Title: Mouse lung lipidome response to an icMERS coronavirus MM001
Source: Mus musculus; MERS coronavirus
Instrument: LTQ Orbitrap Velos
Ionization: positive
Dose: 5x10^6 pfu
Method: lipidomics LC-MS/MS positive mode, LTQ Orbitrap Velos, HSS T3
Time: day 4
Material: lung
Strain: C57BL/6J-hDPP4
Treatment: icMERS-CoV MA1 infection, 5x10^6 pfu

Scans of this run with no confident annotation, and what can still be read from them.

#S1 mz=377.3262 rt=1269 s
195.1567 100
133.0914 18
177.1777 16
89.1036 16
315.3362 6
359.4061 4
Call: Ion formula C21H45O5+; adduct and structure open. A better scan would help confirm this. Some main peaks are unassigned, so the spectrum may be mixed.

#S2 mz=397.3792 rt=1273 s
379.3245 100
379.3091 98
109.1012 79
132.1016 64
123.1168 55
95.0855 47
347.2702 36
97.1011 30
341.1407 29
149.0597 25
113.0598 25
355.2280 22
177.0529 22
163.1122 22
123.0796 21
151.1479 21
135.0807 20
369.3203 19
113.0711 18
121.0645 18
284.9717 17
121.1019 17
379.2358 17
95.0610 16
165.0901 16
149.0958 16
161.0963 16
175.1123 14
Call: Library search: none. No confident formula. Small ions: 151.1479 C11H19+, 123.1168 C9H15+, 121.1019 C9H13+, 113.0711 C5H9N2O+, 109.1012 C8H13+, 97.1011 C7H13+, 95.0855 C7H11+, 95.0610 C5H7N2+.

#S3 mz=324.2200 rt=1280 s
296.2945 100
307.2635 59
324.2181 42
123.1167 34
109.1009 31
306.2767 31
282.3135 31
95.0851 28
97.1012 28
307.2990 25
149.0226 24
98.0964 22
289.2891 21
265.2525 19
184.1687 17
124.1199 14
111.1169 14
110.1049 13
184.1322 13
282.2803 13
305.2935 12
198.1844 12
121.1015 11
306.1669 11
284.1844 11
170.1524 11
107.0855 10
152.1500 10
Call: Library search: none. No confident formula. Small ions: 123.1167 C9H15+, 121.1015 C9H13+, 111.1169 C8H15+, 109.1009 C8H13+, 107.0855 C8H11+, 98.0964 C6H12N+, 97.1012 C7H13+, 95.0851 C7H11+.

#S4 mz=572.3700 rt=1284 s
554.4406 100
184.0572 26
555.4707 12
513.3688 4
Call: Ion formula C30H55NO7P+; adduct and structure open. A better scan would help confirm this. Some main peaks are unassigned, so the spectrum may be mixed.

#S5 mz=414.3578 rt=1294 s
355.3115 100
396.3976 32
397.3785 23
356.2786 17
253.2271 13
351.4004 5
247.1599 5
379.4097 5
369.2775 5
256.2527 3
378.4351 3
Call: Best ion formula, uncertain: C24H48NO4+.

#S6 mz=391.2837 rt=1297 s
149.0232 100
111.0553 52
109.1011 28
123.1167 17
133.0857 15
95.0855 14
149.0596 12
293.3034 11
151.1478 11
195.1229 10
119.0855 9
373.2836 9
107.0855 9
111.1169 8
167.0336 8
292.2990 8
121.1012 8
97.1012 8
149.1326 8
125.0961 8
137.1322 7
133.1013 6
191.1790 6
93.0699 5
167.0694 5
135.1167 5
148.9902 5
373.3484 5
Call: Best ion formula, uncertain: C24H39O4+.
Fragment ions: 93.0699 C7H9+; 95.0855 C7H11+; 97.1012 C7H13+; 107.0855 C8H11+; 109.1011 C8H13+; 111.1169 C8H15+; 119.0855 C9H11+; 121.1012 C9H13+; 123.1167 C9H15+; 125.0961 C8H13O+; 133.1013 C10H13+; 135.1167 C10H15+; 137.1322 C10H17+; 149.0232 C8H5O3+; 149.0596 C9H9O2+; 149.1326 C11H17+; 151.1478 C11H19+; 167.0336 C8H7O4+; 167.0694 C9H11O3+; 191.1790 C14H23+

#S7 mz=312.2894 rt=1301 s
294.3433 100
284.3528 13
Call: Ion formula C19H38NO2+; adduct and structure open. Some main peaks are unassigned, so the spectrum may be mixed.

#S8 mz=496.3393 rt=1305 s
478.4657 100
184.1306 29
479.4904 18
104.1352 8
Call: Ion formula C24H51NO7P+; adduct and structure open. A better scan would help confirm this. Some main peaks are unassigned, so the spectrum may be mixed.

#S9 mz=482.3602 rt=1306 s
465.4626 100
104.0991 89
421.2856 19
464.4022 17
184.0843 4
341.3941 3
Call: Ion formula C24H53NO6P+; adduct and structure open. A better scan would help confirm this. Some main peaks are unassigned, so the spectrum may be mixed.

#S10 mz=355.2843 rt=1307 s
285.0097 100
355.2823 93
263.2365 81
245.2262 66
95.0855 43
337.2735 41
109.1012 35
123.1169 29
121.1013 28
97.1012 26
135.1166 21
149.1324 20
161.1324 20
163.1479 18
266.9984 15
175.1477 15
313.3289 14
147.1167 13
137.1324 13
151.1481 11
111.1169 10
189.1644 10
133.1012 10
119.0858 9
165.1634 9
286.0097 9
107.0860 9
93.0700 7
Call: Ion formula C21H39O4+; adduct and structure open.
Fragment ions: 93.0700 C7H9+; 95.0855 C7H11+; 97.1012 C7H13+; 107.0860 C8H11+; 109.1012 C8H13+; 111.1169 C8H15+; 119.0858 C9H11+; 121.1013 C9H13+; 123.1169 C9H15+; 133.1012 C10H13+; 135.1166 C10H15+; 137.1324 C10H17+; 147.1167 C11H15+; 149.1324 C11H17+; 151.1481 C11H19+; 161.1324 C12H17+; 163.1479 C12H19+; 165.1634 C12H21+; 175.1477 C13H19+; 189.1644 C14H21+; 245.2262 C18H29+; 263.2365 C18H31O+; 337.2735 C21H37O3+; 355.2823 precursor

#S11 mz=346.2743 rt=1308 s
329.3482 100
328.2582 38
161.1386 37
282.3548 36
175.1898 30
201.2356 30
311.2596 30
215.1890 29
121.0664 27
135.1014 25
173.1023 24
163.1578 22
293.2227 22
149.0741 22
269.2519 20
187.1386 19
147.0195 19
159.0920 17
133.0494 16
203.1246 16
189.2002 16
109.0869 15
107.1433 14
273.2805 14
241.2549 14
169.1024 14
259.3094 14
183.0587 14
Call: Best ion formula, uncertain: C22H36NO2+. Some main peaks are unassigned, so the spectrum may be mixed.

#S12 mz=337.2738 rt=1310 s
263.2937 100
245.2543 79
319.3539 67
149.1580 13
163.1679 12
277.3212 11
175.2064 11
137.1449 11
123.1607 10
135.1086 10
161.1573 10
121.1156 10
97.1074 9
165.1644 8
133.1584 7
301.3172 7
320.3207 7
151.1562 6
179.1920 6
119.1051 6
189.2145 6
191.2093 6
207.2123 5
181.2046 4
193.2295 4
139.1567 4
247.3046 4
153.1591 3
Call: Ion formula C21H37O3+; adduct and structure open. A better scan would help confirm this. Some main peaks are unassigned, so the spectrum may be mixed.

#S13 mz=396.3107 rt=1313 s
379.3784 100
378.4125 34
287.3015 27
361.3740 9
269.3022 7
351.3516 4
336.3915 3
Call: Best ion formula, uncertain: C23H42NO4+. A better scan would help confirm this. Some main peaks are unassigned, so the spectrum may be mixed.

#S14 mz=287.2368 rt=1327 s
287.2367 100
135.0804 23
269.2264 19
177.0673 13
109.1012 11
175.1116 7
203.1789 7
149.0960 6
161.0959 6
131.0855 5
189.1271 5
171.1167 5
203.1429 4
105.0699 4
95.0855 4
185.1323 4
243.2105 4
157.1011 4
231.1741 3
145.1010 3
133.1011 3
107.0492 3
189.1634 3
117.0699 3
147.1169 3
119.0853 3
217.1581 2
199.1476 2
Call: A weak lead: FA 20:4, C20H32O2, [M+H-H2O]+.
Fragment ions: 95.0855 C7H11+; 105.0699 C8H9+; 107.0492 C7H7O+; 109.1012 C8H13+; 117.0699 C9H9+; 119.0853 C9H11+; 131.0855 C10H11+; 133.1011 C10H13+; 135.0804 C9H11O+; 145.1010 C11H13+; 147.1169 C11H15+; 149.0960 C10H13O+; 157.1011 C12H13+; 161.0959 C11H13O+; 171.1167 C13H15+; 175.1116 C12H15O+; 185.1323 C14H17+; 189.1271 C13H17O+; 189.1634 C14H21+; 199.1476 C15H19+; 203.1429 C14H19O+; 203.1789 C15H23+; 217.1581 C15H21O+; 231.1741 C16H23O+; 243.2105 C18H27+; 269.2264 C20H29+; 287.2367 precursor

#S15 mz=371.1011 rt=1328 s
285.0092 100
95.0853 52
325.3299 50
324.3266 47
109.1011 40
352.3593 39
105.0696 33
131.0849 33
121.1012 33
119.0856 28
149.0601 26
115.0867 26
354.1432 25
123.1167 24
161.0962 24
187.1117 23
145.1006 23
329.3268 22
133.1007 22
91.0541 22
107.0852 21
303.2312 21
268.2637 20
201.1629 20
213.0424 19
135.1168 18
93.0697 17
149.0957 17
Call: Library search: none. No confident formula. Small ions: 135.1168 C10H15+, 133.1007 C10H13+, 123.1167 C9H15+, 121.1012 C9H13+, 119.0856 C9H11+, 115.0867 C5H11N2O+, 109.1011 C8H13+, 107.0852 C8H11+, 105.0696 C8H9+, 95.0853 C7H11+, 93.0697 C7H9+, 91.0541 C7H7+. Possible markers: 91.0541 (benzyl or tropylium).
